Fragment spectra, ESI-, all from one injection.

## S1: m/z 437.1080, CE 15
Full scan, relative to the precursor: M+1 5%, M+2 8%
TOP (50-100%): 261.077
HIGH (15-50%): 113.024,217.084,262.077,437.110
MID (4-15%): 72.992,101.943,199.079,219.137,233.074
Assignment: Tentative composition C20H21O11-. (p = 0.57). tR 325 s.
Assigned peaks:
72.992: C2HO3-
113.024: C5H5O3-
261.077: C14H13O5- loss of C6H8O6
437.110: C20H21O11- precursor

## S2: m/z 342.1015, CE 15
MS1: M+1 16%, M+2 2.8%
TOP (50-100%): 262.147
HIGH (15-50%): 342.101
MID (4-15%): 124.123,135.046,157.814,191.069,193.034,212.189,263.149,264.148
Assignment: Tentative composition C15H20NO6S-. (p = 0.54). tR 327 s.
Assigned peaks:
135.046: C8H7O2-
193.034: C10H9O2S- loss of C5H11NO4
262.147: C15H20NO3- loss of SO3
342.101: C15H20NO6S- precursor

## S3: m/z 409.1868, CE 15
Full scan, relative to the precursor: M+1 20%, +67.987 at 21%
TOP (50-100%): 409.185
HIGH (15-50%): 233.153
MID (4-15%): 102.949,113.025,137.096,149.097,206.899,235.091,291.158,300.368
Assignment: Tentative composition C21H29O8-. tR 330 s.

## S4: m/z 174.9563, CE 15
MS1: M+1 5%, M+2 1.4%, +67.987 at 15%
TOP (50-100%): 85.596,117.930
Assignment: Tentative composition CH5O6P2-. This scan alone may not settle the call. Much of the strong signal is not assigned to this ion. tR 331 s.

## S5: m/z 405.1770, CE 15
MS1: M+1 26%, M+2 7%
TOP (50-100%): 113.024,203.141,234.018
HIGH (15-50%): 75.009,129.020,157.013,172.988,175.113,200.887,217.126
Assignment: Tentative composition C18H29O10-. Much of the strong signal is not assigned to this ion. tR 331 s.

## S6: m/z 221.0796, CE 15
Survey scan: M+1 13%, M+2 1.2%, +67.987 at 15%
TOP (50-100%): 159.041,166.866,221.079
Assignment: Tentative composition C10H14NaO4-. Another ion of the same compound would help confirm this. tR 334 s.

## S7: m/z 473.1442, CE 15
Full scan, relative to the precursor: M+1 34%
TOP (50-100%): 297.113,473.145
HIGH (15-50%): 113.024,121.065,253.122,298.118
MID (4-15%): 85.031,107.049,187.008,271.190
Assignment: Tentative composition C24H25O10-. (p = 0.76). tR 335 s.
Assigned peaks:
85.031: C4H5O2-
107.049: C7H7O-
113.024: C5H5O3-
121.065: C8H9O-
187.008: C3H7O9-
253.122: C17H17O2-
297.113: C18H17O4- loss of C6H8O6
473.145: C24H25O10- precursor

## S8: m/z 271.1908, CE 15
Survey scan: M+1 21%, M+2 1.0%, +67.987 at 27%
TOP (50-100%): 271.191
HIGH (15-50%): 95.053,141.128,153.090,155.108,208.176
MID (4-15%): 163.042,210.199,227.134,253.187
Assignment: Tentative composition C15H27O4-. tR 336 s.

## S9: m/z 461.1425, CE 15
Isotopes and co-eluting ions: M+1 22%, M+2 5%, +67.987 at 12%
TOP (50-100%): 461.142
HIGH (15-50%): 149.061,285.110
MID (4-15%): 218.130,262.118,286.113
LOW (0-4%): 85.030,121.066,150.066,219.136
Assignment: [M+Na-2H]- of C21H28O10; a weak lead is gamma-CEHC glucuronide, Cc1c(OC2OC(C(=O)O)C(O)C(O)C2O)cc2c(c1C)OC(C)(CCC(=O)O)CC2 or something close to it. Another ion of the same compound would help confirm this. (p = 0.50). tR 340 s.
Assigned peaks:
85.030: C4H5O2-
121.066: C8H9O-
149.061: C9H9O2-
219.136: C12H20NaO2-
285.110: C15H18NaO4- loss of C6H8O6
461.142: C21H26NaO10- precursor

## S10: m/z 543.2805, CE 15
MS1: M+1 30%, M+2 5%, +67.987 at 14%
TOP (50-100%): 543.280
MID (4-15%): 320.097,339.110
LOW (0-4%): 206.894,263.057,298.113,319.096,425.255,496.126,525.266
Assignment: Tentative formulas, best first: C29H37F2N4O4-, score 0.11. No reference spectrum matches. tR 341 s.

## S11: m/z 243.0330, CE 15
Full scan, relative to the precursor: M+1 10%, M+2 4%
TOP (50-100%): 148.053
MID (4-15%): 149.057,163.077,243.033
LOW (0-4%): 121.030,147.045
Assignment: [M-H]- of C10H12O5S, probably eugenol sulfate, C=CCc1ccc(OS(=O)(=O)O)c(OC)c1. Likely class: Organic sulfuric acids and derivatives. (p = 0.72). tR 343 s.
Structure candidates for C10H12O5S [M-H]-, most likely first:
0.72 eugenol sulfate, C=CCc1ccc(OS(=O)(=O)O)c(OC)c1
0.28 not listed
Assigned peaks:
163.077: C10H11O2- (*Oc1ccc(CC=C)cc1OC)
243.033: C10H11O5S- precursor

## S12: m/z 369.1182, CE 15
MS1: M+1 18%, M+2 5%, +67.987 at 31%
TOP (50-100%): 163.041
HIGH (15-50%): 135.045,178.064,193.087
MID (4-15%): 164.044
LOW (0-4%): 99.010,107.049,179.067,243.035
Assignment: Likely formula C17H22O9 ([M-H]-, ion C17H21O9-). (p = 0.74). tR 344 s.
Structure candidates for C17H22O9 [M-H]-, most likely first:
0.10 C=CCc1cc(OC)c(OC2OC(C(=O)O)C(O)C(O)C2O)c(OC)c1 (in silico)
0.90 not listed
Assigned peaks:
135.045: C8H7O2-
163.041: C9H7O3-
193.087: C11H13O3- loss of C6H8O6

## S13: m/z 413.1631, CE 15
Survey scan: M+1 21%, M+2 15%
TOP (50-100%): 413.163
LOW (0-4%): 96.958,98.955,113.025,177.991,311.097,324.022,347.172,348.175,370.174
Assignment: Composition C20H29O7S-; not identified further. This scan alone may not settle the call. tR 347 s.

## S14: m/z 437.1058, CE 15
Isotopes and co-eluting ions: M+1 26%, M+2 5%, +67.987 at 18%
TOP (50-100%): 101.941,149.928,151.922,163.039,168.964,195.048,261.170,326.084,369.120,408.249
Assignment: Tentative composition C18H22NaO11-. Another ion of the same compound would help confirm this. Much of the strong signal is not assigned to this ion. tR 348 s.

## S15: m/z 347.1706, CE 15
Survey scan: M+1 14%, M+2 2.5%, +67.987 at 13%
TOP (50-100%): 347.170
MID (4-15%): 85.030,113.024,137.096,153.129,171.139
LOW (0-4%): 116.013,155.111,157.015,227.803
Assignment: Likely formula C16H28O8 ([M-H]-, ion C16H27O8-). (p = 0.77). tR 350 s.
Structure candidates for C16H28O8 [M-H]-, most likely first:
0.11 CC1CCC(OC2OC(C(=O)O)C(O)C(O)C2O)(C(C)C)C(O)C1
0.04 CC1CCC(C(C)(C)O)C(OC2OC(C(=O)O)C(O)C(O)C2O)C1
0.04 6-decanoyloxy-3,4,5-trihydroxyoxane-2-carboxylic acid, CCCCCCCCCC(=O)OC1OC(C(=O)O)C(O)C(O)C1O (in silico)
0.81 not listed
Assigned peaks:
85.030: C4H5O2-
113.024: C5H5O3-
153.129: C10H17O- loss of C6H10O7
157.015: C6H5O5- loss of C10H22O3
171.139: C10H19O2- loss of C6H8O6
347.170: C16H27O8- precursor

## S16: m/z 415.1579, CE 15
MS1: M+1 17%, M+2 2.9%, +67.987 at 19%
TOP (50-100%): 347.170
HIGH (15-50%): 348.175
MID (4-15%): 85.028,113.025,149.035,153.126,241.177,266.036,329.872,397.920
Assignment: Likely formula C16H28O8 ([M-H+HCOONa]-, ion C17H28NaO10-). Another ion of the same compound would help confirm this. (p = 0.72). tR 352 s.
Assigned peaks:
113.025: C5H5O3-
153.126: C8H18NaO-

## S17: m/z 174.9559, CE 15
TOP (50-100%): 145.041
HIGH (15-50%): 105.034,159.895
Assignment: Likely inorganic or metal-containing ion. This scan alone may not settle the call. (p = 0.78) The spectrum may be mixed. tR 354 s.

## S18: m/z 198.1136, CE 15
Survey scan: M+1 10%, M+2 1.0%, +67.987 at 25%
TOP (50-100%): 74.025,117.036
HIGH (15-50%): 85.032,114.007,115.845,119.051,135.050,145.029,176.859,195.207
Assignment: Tentative composition C10H16NO3-. This scan alone may not settle the call. Much of the strong signal is not assigned to this ion. tR 355 s.

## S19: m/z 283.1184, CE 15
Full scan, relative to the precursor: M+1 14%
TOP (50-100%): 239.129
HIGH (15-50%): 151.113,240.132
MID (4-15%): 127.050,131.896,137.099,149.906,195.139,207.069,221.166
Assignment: Tentative composition C14H19O6-. This scan alone may not settle the call. (p = 0.80). tR 356 s.
Assigned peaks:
151.113: C10H15O- loss of C4H4O5
195.139: C12H19O2- loss of C2O4
239.129: C13H19O4- loss of CO2

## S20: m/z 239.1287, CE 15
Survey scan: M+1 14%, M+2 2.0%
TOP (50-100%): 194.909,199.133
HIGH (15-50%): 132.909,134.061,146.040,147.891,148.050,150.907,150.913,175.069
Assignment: Tentative composition C13H19O4-. Much of the strong signal is not assigned to this ion. tR 357 s.

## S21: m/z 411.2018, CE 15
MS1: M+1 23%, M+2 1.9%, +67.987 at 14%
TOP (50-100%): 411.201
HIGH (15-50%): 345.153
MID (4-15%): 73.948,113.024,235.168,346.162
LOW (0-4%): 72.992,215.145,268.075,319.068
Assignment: Tentative composition C21H31O8-. (p = 0.52). tR 359 s.
Assigned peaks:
72.992: C2HO3-
113.024: C5H5O3-
215.145: C15H19O- loss of C6H12O7
345.153: C16H25O8- loss of C5H6
411.201: C21H31O8- precursor

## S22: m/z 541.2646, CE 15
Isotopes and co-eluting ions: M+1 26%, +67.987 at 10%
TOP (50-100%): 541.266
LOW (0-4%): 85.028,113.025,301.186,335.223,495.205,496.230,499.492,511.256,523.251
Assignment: [M-H]- of C27H42O11; probably Cortolone-3-glucuronide, CC12CC(OC3OC(C(=O)O)C(O)C(O)C3O)CCC1CCC1C2C(=O)CC2(C)C1CCC2(O)C(O)CO or a near isomer. (p = 0.72). tR 363 s.
Structure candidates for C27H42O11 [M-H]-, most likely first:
0.72 Cortolone-3-glucuronide, CC12CC(OC3OC(C(=O)O)C(O)C(O)C3O)CCC1CCC1C2C(=O)CC2(C)C1CCC2(O)C(O)CO
0.28 not listed
Assigned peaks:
85.028: C4H5O2-
113.025: C5H5O3-
335.223: C20H31O4-
511.256: C26H39O10- loss of CH2O
523.251: C27H39O10- loss of H2O
541.266: C27H41O11- precursor

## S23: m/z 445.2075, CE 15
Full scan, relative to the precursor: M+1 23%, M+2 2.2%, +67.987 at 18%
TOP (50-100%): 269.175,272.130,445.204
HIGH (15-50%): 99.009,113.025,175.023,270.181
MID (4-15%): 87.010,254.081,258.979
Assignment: Mass differences fit C6H8O6 to 269.175. No formula scored well. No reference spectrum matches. tR 364 s.

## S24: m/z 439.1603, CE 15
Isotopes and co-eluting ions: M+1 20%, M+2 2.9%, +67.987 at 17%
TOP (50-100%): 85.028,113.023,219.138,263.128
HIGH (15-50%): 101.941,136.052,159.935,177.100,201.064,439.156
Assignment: Tentative composition C21H27O10-. tR 365 s.

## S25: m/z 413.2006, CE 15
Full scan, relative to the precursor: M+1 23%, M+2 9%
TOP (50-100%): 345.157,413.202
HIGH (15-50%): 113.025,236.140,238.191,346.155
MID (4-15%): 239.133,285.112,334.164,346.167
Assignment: No formula scored well. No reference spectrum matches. tR 366 s.

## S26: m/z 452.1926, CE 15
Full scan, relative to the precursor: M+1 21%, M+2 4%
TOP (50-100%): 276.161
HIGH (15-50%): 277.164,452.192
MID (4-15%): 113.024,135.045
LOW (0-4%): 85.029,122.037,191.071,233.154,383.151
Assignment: Likely formula C22H31NO9 ([M-H]-, ion C22H30NO9-). (p = 0.88). tR 367 s.
Structure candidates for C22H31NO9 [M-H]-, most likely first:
0.07 O=C(O)C1OC(Oc2cc(CCCCC(=O)N3CCCCC3)ccc2O)C(O)C(O)C1O (in silico)
0.07 O=C(O)C1OC(Oc2ccc(CCCCC(=O)N3CCCCC3)cc2O)C(O)C(O)C1O (in silico)
0.86 not listed
Assigned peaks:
113.024: C5H5O3-
135.045: C8H7O2-
276.161: C16H22NO3- loss of C6H8O6
452.192: C22H30NO9- precursor

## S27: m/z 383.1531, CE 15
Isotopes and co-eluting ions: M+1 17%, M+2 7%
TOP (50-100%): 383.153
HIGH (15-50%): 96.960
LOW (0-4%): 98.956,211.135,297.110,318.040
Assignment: Likely formula C19H28O6S ([M-H]-, ion C19H27O6S-). Likely class: Steroids and steroid derivatives. This scan alone may not settle the call. (p = 0.91). tR 367 s.
Structure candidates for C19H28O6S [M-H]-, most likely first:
0.20 3beta-sulfooxy-16alpha-hydroxy-androst-5-en-17-one, CC12CCC3C(CC=C4CC(OS(=O)(=O)O)CCC43C)C1CC(O)C2=O
0.06 CC12CCC3C(C(O)C=C4CC(OS(=O)(=O)O)CCC43C)C1CCC2=O
0.05 CC12CCC3C(CC=C4CC(O)(OS(=O)(=O)O)CCC43C)C1CCC2=O
0.05 11-ketoetiocholanolone sulfate, CC12CC(=O)C3C(CCC4CC(OS(=O)(=O)O)CCC43C)C1CCC2=O
0.04 19-hydroxy-17-oxoandrost-5-en-3-yl sulfuric acid, CC12CCC3C(CC=C4CC(OS(=O)(=O)O)CCC43CO)C1CCC2=O
0.60 not listed
Assigned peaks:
96.960: HO4S-
383.153: C19H27O6S- precursor

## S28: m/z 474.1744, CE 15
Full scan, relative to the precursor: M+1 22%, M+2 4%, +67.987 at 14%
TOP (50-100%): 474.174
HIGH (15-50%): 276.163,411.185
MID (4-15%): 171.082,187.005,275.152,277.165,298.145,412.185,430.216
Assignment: Likely formula C22H31NO9 ([M+Na-2H]-, ion C22H29NNaO9-). Another ion of the same compound would help confirm this. (p = 0.82). tR 368 s.
Assigned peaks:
171.082: C12H11O-
275.152: C13H23O6- loss of C9H6NNaO3
276.163: C16H22NO3- loss of C6H7NaO6
474.174: C22H29NNaO9- precursor

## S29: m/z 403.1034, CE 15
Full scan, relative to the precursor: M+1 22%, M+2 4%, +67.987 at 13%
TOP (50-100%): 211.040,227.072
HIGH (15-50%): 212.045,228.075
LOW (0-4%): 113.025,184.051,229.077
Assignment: Tentative composition C20H19O9-. (p = 0.69). tR 372 s.
Assigned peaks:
211.040: C13H7O3- loss of C7H12O6
227.072: C14H11O3- loss of C6H8O6

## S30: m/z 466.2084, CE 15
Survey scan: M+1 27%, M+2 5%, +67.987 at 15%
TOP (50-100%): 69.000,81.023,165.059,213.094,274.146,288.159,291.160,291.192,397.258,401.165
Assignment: Composition C23H32NO9-; not identified further. This scan alone may not settle the call. tR 374 s.

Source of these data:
MS platform: Waters SYNAPT G2-S
